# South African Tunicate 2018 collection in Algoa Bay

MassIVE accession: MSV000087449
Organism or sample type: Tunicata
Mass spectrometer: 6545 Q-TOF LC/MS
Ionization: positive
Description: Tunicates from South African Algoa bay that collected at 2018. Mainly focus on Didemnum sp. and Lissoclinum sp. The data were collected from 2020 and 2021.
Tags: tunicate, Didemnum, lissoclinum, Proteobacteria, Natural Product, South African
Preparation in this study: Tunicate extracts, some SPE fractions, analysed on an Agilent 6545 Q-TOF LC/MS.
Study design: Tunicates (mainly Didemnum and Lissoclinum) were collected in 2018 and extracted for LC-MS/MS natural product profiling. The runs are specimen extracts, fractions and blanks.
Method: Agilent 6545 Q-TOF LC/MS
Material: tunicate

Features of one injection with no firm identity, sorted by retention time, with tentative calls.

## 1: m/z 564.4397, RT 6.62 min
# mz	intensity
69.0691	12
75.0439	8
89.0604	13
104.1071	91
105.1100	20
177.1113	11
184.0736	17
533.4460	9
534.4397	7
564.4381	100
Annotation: Fragment formulas: 104.1071 C5H14NO+, 75.0439 C3H7O2+, 69.0691 C5H9+. Probably LPC O-22:1, C30H62NO6P, as [M+H]+.

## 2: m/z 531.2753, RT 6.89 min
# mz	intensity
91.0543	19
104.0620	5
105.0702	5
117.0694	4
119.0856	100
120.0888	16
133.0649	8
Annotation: Small ions: 119.0856 C9H11+, 105.0702 C8H9+, 91.0543 C7H7+.

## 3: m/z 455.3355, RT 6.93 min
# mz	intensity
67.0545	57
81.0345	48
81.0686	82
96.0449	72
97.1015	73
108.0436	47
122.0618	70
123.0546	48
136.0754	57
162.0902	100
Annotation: Small ions: 136.0754 C8H10NO+, 97.1015 C7H13+, 96.0449 C5H6NO+.

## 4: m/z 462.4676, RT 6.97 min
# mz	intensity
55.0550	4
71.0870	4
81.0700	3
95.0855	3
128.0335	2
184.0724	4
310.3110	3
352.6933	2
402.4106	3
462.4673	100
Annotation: Small ions: 128.0335 C5H6NO3+, 95.0855 C7H11+, 81.0700 C6H9+.

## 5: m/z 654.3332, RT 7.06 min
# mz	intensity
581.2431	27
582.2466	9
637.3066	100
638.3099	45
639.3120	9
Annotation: Ion C33H54NO8P2+, likely [M+NH4]+ of C33H50O8P2; structure open. This scan alone may not settle the call.
Candidates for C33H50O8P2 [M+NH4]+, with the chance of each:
  CC(C)(C)c1ccc(OP2(=O)OCC3(CO2)COP(=O)(Oc2ccc(C(C)(C)C)cc2C(C)(C)C)OC3)c(C(C)(C)C)c1, p=0.29
  other, p=0.71

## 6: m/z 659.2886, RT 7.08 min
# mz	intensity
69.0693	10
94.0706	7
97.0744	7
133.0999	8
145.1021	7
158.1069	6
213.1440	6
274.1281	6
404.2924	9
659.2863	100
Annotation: Small ions: 69.0693 C5H9+.

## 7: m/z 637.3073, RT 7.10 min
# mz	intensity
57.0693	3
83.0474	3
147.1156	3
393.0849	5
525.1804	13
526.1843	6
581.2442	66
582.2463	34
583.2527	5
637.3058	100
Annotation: Ion C33H51O8P2+, likely [M+H]+ of C33H50O8P2; structure open. This scan alone may not settle the call.
Candidates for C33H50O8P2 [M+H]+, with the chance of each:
  CC(C)(C)c1ccc(OP2(=O)OCC3(CO2)COP(=O)(Oc2ccc(C(C)(C)C)cc2C(C)(C)C)OC3)c(C(C)(C)C)c1, p=0.35
  other, p=0.65

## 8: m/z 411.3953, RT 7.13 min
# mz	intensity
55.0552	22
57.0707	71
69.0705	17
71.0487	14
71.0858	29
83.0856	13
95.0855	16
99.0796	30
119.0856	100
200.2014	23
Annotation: Fragment formulas: 119.0856 C9H11+, 57.0707 C4H9+. Tentative composition C25H51N2O2+.

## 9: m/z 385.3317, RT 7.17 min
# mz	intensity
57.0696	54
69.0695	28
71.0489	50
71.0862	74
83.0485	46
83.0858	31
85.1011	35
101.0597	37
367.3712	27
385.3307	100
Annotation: Fragment formulas: 71.0862 C5H11+, 57.0696 C4H9+. Ion C23H45O4+, likely [M+H]+ of C23H44O4; structure open.
Candidates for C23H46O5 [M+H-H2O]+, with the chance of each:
  [2-hydroxy-3-(2-hydroxyethoxy)propyl] octadecanoate, CCCCCCCCCCCCCCCCCC(=O)OCC(O)COCCO, p=0.07
  [3-hydroxy-2,2-bis(hydroxymethyl)propyl] octadecanoate, CCCCCCCCCCCCCCCCCC(=O)OCC(CO)(CO)CO, p=0.03
  other, p=0.90

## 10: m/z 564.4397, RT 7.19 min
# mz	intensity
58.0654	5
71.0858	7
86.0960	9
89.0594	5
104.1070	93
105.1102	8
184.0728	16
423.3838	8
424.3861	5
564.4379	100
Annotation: Peaks explained: 104.1070 C5H14NO+, 86.0960 C5H12N+. Ion C30H63NO6P+, likely [M+H]+ of C30H62NO6P; structure open.

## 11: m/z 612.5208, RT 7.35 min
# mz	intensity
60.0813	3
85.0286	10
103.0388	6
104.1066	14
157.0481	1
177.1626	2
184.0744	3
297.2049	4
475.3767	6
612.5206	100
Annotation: Small ions: 104.1066 C5H14NO+, 103.0388 C4H7O3+, 85.0286 C4H5O2+.

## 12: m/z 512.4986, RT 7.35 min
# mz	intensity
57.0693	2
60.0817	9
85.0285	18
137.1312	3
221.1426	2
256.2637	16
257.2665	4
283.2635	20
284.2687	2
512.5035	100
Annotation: Small ions: 85.0285 C4H5O2+, 57.0693 C4H9+.

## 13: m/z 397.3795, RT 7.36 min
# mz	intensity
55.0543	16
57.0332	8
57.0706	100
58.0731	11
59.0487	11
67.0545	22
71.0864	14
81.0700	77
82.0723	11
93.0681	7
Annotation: Tentative composition C24H49N2O2+.

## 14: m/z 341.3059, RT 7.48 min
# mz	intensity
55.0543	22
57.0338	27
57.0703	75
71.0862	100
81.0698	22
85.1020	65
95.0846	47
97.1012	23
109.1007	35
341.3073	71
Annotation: Small ions: 109.1007 C8H13+, 71.0862 C5H11+, 57.0703 C4H9+.

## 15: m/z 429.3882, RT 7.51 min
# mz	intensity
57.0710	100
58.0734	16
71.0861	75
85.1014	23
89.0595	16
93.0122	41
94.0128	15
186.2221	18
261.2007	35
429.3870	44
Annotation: Small ions: 89.0595 C4H9O2+, 85.1014 C6H13+, 71.0861 C5H11+.
